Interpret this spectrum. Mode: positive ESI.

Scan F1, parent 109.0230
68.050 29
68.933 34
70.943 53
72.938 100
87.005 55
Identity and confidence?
Reads as inorganic or metal-containing ion. A better scan would help confirm this. RT 15.7 min.

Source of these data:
Source: Mus musculus domesticus
Mass spectrometer: Q Exactive
Sample metadata: material: serum
Study: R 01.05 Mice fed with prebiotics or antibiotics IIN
Tags: Mice serum, antibiotics, prebiotics
MassIVE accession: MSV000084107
